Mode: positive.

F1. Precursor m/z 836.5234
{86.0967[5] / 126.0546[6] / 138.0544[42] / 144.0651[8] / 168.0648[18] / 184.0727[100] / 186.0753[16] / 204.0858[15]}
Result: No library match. No confident formula. Low-mass fragments fit 144.0651 C6H10NO3+, 138.0544 C7H8NO2+, 126.0546 C6H8NO2+. It comes off at 1556 s.

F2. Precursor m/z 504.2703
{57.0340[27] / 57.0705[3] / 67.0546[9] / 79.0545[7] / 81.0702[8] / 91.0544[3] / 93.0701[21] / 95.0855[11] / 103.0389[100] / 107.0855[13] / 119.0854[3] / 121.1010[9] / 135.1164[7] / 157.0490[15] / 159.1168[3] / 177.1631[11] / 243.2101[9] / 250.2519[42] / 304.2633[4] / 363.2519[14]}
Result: Likely formula C24H42NO8P ([M+H]+, ion C24H43NO8P+). It comes off at 1547 s.
Fragment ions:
- 57.0340: C3H5O+
- 67.0546: C5H7+
- 79.0545: C6H7+
- 81.0702: C6H9+
- 93.0701: C7H9+
- 95.0855: C7H11+
- 103.0389: C4H7O3+
- 107.0855: C8H11+
- 121.1010: C9H13+
- 135.1164: C10H15+
- 157.0490: C7H9O4+
- 177.1631: C13H21+
- 243.2101: C18H27+
- 250.2519: C17H32N+
- 363.2519: C22H35O4+
Structure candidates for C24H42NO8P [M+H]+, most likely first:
- CCCCCC=CCC=CCC=CCCCCC(=O)OC(COC=O)COP(=O)(O)OCCN (in silico) 0.07
- CCCCCC=CCC=CCC=CCCCCC(=O)OCC(COP(=O)(O)OCCN)OC=O (in silico) 0.07
- none of these 0.86

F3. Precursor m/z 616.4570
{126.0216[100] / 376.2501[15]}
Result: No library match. Tentative formulas, best first: C34H66NO6S+, score 0.40. It comes off at 1535 s.

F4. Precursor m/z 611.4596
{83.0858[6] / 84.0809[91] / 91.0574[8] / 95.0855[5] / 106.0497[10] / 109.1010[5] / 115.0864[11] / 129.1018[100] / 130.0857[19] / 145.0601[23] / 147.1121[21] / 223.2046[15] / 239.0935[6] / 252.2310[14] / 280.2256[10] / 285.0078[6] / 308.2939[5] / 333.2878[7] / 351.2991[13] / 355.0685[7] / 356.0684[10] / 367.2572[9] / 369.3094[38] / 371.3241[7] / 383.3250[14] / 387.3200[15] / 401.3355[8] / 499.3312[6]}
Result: Tentatively CCCCC=CCCCCCCCC(=O)OC(CCCCCCC)CCCCCCC(=O)NCC(=O)NC(CO)C(=O)O or a related isomer (C34H62N2O7, [M+H]+). It comes off at 1525 s.
Fragment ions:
- 83.0858: C6H11+
- 84.0809: C5H10N+
- 95.0855: C7H11+
- 106.0497: C3H8NO3+
- 109.1010: C8H13+
- 115.0864: C5H11N2O+
- 129.1018: C6H13N2O+
- 130.0857: C6H12NO2+
- 145.0601: C5H9N2O3+
- 147.1121: C6H15N2O2+
- 223.2046: C15H27O+
- 252.2310: C16H30NO+
- 280.2256: C17H30NO2+
- 308.2939: C20H38NO+
- 351.2991: C21H39N2O2+
- 367.2572: C20H35N2O4+
- 369.3094: C21H41N2O3+
- 383.3250: C22H43N2O3+
- 387.3200: C21H43N2O4+
- 401.3355: C22H45N2O4+
Structure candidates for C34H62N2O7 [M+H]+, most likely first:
- CCCCC=CCCCCCCCC(=O)OC(CCCCCCC)CCCCCCC(=O)NCC(=O)NC(CO)C(=O)O 0.16
- none of these 0.84

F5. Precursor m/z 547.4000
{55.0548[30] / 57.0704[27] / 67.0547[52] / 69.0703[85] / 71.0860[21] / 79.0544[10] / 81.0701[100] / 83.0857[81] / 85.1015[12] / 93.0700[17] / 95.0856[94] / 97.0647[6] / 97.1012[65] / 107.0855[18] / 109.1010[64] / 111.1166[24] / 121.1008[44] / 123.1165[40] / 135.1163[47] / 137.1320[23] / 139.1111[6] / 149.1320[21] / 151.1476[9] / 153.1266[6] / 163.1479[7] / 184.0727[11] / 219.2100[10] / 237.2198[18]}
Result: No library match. Tentative formulas, best first: C30H59O6S+, score 0.47. Low-mass fragments fit 163.1479 C12H19+, 151.1476 C11H19+, 149.1320 C11H17+, 137.1320 C10H17+, 135.1163 C10H15+, 123.1165 C9H15+, 121.1008 C9H13+, 111.1166 C8H15+, 109.1010 C8H13+, 107.0855 C8H11+, 97.1012 C7H13+, 97.0647 C6H9O+, 95.0856 C7H11+, 93.0700 C7H9+, 85.1015 C6H13+, 83.0857 C6H11+, 81.0701 C6H9+, 79.0544 C6H7+, 71.0860 C5H11+, 69.0703 C5H9+, 67.0547 C5H7+, 55.0548 C4H7+. It comes off at 1560 s.

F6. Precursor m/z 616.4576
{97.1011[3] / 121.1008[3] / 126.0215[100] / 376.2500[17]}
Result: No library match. Tentative formulas, best first: C34H66NO6S+, score 0.82. Under C34H66NO6S+: peaks explained: 376.2500 C19H38NO4S+, 126.0215 C2H8NO3S+. It comes off at 1512 s.

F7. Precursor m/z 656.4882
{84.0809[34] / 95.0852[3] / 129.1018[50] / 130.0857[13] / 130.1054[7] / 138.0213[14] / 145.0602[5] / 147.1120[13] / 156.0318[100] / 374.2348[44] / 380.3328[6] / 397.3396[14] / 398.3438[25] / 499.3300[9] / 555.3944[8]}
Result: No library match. No confident formula. Low-mass fragments fit 147.1120 C6H15N2O2+, 145.0602 C5H9N2O3+, 129.1018 C6H13N2O+, 84.0809 C5H10N+. It comes off at 1522 s.

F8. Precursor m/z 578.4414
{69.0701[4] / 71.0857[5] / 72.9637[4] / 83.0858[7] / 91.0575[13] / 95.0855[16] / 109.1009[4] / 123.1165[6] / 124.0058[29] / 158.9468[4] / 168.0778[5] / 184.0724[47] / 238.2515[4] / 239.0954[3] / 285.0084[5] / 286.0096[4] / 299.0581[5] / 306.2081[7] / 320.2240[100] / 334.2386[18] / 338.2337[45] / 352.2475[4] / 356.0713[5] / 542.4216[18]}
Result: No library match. No confident formula. Neutral losses: 2 H2O to 542.4216. Low-mass fragments fit 123.1165 C9H15+, 95.0855 C7H11+, 83.0858 C6H11+, 71.0857 C5H11+. It comes off at 1562 s.

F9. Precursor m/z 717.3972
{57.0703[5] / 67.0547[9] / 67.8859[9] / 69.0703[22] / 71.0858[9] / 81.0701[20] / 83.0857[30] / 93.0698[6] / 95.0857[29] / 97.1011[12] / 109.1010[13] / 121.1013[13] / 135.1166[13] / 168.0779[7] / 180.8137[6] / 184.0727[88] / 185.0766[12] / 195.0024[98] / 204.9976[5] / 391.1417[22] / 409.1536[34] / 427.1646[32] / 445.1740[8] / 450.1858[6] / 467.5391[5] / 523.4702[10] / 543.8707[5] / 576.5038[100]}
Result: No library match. No confident formula. Low-mass fragments fit 135.1166 C10H15+, 121.1013 C9H13+, 109.1010 C8H13+, 97.1011 C7H13+, 95.0857 C7H11+, 93.0698 C7H9+, 83.0857 C6H11+, 81.0701 C6H9+, 71.0858 C5H11+, 69.0703 C5H9+, 67.0547 C5H7+, 57.0703 C4H9+. It comes off at 1554 s.

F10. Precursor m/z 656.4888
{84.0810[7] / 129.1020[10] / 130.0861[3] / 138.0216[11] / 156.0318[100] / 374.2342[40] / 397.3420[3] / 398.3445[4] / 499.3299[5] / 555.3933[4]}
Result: Ion formula probably C37H70NO6S+. It comes off at 1544 s.
Fragment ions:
- 84.0810: C5H10N+
- 138.0216: C3H8NO3S+
- 156.0318: C3H10NO4S+
- 374.2342: C19H36NO4S+

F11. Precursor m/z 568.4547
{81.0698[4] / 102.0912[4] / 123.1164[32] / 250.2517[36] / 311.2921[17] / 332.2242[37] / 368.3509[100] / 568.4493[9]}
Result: Likely formula C33H61NO6 ([M+H]+, ion C33H62NO6+). This scan alone may not settle the call. It comes off at 1562 s.
Fragment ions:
- 102.0912: C5H12NO+
- 123.1164: C9H15+
- 250.2517: C17H32N+
- 368.3509: C23H46NO2+
Structure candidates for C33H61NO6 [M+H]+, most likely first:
- CCCCCCCCCCCCCCCCCC(=O)OCCN1C(C)(C)CC(OC(=O)CCC(=O)O)CC1(C)C (in silico) 0.18
- none of these 0.82

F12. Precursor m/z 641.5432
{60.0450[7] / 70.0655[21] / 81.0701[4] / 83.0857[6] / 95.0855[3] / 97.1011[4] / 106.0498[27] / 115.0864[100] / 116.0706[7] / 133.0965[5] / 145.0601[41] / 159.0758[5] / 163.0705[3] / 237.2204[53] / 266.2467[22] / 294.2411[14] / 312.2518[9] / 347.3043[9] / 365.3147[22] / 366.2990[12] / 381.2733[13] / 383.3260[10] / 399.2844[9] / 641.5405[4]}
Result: Ion formula probably C37H73N2O6+. Another ion of the same compound would help confirm this. It comes off at 1553 s.
Fragment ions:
- 60.0450: C2H6NO+
- 70.0655: C4H8N+
- 81.0701: C6H9+
- 83.0857: C6H11+
- 106.0498: C3H8NO3+
- 115.0864: C5H11N2O+
- 116.0706: C5H10NO2+
- 133.0965: C5H13N2O2+
- 145.0601: C5H9N2O3+
- 159.0758: C6H11N2O3+
- 237.2204: C16H29O+
- 266.2467: C17H32NO+
- 294.2411: C18H32NO2+
- 312.2518: C18H34NO3+
- 347.3043: C22H39N2O+
- 365.3147: C22H41N2O2+
- 366.2990: C22H40NO3+
- 383.3260: C22H43N2O3+
- 399.2844: C21H39N2O5+
- 641.5405: C37H73N2O6+ precursor

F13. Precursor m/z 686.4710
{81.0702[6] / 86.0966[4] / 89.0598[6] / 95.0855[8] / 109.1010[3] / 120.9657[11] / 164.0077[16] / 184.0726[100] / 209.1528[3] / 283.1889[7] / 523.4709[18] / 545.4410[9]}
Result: Ion formula probably C35H70NNaO8P+. Class: Glycerophospholipids. It comes off at 1518 s.
Fragment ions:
- 81.0702: C6H9+
- 95.0855: C7H11+
- 164.0077: C2H8NNaO4P+
- 283.1889: C16H27O4+

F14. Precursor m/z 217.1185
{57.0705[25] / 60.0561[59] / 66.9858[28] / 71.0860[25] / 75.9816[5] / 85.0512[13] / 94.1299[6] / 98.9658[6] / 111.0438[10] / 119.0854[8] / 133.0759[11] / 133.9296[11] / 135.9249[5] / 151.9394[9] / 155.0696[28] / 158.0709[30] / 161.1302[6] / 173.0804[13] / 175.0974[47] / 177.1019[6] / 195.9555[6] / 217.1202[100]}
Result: Ion formula probably C10H13N6+. This spectrum alone may not be enough to confirm it. It comes off at 1526 s.
Fragment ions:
- 57.0705: C4H9+
- 133.0759: C8H9N2+ loss of C2H4N4
- 158.0709: C9H8N3+ loss of CH5N3
- 175.0974: C9H11N4+ loss of CH2N2
- 217.1202: C10H13N6+ precursor
Structure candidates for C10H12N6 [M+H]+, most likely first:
- 2-N-(4-methylphenyl)-1,3,5-triazine-2,4,6-triamine, Cc1ccc(Nc2nc(N)nc(N)n2)cc1 0.07
- 2-N-(3-methylphenyl)-1,3,5-triazine-2,4,6-triamine, Cc1cccc(Nc2nc(N)nc(N)n2)c1 0.03
- none of these 0.90

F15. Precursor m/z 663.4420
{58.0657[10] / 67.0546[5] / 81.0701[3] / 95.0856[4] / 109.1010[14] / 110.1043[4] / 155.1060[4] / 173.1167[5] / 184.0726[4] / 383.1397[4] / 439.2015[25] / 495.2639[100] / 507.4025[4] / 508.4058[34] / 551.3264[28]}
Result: Ion formula probably C34H65NO9P+. What was isolated is the M+1 isotope of that ion. It comes off at 1535 s.

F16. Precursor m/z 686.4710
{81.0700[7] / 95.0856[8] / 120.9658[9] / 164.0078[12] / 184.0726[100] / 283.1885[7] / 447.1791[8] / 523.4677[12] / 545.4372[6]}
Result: Ion formula probably C35H70NNaO8P+. It comes off at 1542 s.
Fragment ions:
- 81.0700: C6H9+
- 95.0856: C7H11+
- 164.0078: C2H8NNaO4P+
- 283.1885: C14H28NaO4+
- 523.4677: C31H64NaO4+

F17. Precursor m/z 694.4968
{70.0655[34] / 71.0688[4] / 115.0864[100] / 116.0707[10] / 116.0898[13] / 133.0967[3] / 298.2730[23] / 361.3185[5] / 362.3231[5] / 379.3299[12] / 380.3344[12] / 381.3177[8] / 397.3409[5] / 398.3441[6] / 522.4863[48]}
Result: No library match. No confident formula. Low-mass fragments fit 116.0707 C5H10NO2+, 115.0864 C5H11N2O+, 70.0655 C4H8N+. It comes off at 1563 s.

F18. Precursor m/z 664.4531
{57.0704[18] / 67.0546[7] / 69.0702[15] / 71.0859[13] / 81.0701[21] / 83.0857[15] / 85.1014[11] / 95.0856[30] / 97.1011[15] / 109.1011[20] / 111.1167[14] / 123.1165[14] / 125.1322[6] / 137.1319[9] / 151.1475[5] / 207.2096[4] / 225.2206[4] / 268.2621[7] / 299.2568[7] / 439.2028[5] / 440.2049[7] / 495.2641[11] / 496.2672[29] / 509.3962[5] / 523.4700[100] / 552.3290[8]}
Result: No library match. Tentative formulas, best first: C34H67NO9P+, score 0.20. Low-mass fragments fit 137.1319 C10H17+, 125.1322 C9H17+, 123.1165 C9H15+, 111.1167 C8H15+, 109.1011 C8H13+, 97.1011 C7H13+, 95.0856 C7H11+, 85.1014 C6H13+, 83.0857 C6H11+, 81.0701 C6H9+, 71.0859 C5H11+, 69.0702 C5H9+, 67.0546 C5H7+. It comes off at 1532 s.

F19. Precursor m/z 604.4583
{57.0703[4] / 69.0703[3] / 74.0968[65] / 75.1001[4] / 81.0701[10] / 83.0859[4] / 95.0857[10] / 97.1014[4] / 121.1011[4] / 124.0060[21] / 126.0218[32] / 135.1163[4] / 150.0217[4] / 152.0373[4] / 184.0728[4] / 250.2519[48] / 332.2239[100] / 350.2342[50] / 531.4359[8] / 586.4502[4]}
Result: Ion formula probably C33H66NO6S+. It comes off at 1542 s.
Fragment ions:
- 74.0968: C4H12N+
- 81.0701: C6H9+
- 95.0857: C7H11+
- 97.1014: C7H13+
- 124.0060: C2H6NO3S+
- 126.0218: C2H8NO3S+
- 150.0217: C4H8NO3S+
- 152.0373: C4H10NO3S+
- 250.2519: C17H32N+
- 332.2239: C17H34NO3S+
- 350.2342: C17H36NO4S+
Structure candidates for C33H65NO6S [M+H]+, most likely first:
- CC(C)CCCCCCCCCC=CC(O)C(CS(=O)(=O)O)NC(=O)C(O)CCCCCCCCCCCC(C)C (in silico) 0.16
- none of these 0.84

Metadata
Species: Arcticibacterium luteifluviistationis
Mass spectrometer: Q Exactive Plus
Preparation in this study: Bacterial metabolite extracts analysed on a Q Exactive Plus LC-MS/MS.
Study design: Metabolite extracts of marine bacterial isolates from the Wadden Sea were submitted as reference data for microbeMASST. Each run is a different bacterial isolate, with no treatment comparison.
Material: bacterial metabolite extract
Setting: Wadden Sea isolate
Project: microbeMASST submission MPI Bremen
MassIVE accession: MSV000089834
